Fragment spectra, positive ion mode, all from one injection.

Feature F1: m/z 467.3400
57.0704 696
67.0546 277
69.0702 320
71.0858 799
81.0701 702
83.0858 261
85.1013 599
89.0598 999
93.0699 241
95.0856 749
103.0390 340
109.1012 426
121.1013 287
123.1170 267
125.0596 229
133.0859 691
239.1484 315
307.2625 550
Small ions: 123.1170 C9H15+, 109.1012 C8H13+, 103.0390 C4H7O3+, 95.0856 C7H11+, 93.0699 C7H9+, 89.0598 C4H9O2+, 85.1013 C6H13+, 83.0858 C6H11+, 81.0701 C6H9+, 71.0858 C5H11+, 69.0702 C5H9+, 67.0546 C5H7+, 57.0704 C4H9+. Often a marker: 89.0598 (polyethylene glycol unit); isomers are possible. RT = 4.9 min

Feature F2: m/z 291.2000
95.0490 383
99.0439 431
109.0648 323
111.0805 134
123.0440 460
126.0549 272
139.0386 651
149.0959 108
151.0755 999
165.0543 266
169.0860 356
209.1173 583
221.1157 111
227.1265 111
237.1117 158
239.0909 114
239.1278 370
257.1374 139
Not annotated. RT = 1.3 min

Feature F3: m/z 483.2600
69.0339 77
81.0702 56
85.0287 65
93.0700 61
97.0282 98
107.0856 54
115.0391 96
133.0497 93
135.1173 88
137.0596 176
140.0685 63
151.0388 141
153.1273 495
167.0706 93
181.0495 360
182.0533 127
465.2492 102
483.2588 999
Ion formula probably C21H40NO11+. What was isolated is the M+1 isotope of that ion. RT = 2.2 min

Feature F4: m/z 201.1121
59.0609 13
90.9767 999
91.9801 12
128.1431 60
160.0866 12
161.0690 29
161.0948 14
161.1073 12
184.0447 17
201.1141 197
Ion formula probably C10H17O4+. May be an in-source fragment. Some main peaks are unassigned, so the spectrum may be mixed. RT = 7.5 min

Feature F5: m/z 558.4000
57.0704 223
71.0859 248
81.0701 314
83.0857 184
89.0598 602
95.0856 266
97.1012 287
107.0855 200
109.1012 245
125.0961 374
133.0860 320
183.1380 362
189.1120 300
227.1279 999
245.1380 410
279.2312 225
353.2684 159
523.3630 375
Ion formula probably C30H56NO8+. RT = 4.7 min.
Annotated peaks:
523.3630 C30H51O7+ (loss of H2O + NH3)
353.2684 C21H37O4+
279.2312 C18H31O2+
245.1380 C12H21O5+
227.1279 C12H19O4+
189.1120 C9H17O4+
183.1380 C11H19O2+
109.1012 C8H13+
107.0855 C8H11+
97.1012 C7H13+
95.0856 C7H11+
83.0857 C6H11+
81.0701 C6H9+
71.0859 C5H11+
57.0704 C4H9+

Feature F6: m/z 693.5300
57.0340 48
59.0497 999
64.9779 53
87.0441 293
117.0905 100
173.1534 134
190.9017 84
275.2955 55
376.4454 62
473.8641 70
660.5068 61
Small ions: 87.0441 C4H7O2+, 59.0497 C3H7O+. RT = 6.5 min

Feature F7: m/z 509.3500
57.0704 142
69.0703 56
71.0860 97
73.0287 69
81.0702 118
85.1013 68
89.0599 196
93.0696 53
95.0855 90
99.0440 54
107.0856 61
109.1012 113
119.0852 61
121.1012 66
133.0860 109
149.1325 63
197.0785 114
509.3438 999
Formula candidates: C29H49O7+, score 0.11. Small ions: 149.1325 C11H17+, 119.0852 C9H11+, 109.1012 C8H13+, 107.0856 C8H11+, 95.0855 C7H11+, 93.0696 C7H9+, 89.0599 C4H9O2+, 85.1013 C6H13+, 81.0702 C6H9+, 73.0287 C3H5O2+, 71.0860 C5H11+, 69.0703 C5H9+, 57.0704 C4H9+. Often a marker: 89.0599 (polyethylene glycol unit); isomers are possible. RT = 5.3 min

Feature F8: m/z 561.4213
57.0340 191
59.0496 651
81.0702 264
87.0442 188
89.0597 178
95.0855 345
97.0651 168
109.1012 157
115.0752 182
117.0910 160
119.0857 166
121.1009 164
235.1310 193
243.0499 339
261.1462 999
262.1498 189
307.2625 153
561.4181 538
Small ions: 119.0857 C9H11+, 109.1012 C8H13+, 95.0855 C7H11+, 89.0597 C4H9O2+, 87.0442 C4H7O2+, 81.0702 C6H9+, 59.0496 C3H7O+, 57.0340 C3H5O+. Often a marker: 89.0597 (polyethylene glycol unit); isomers are possible. RT = 5.1 min

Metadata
Organism: Homo sapiens
Acquired on: Q Exactive
Sample metadata: time: day 1; material: arm skin swab; method: C18 reverse phase, positive ESI, Q Exactive; extract: ethanol-water (9:1)
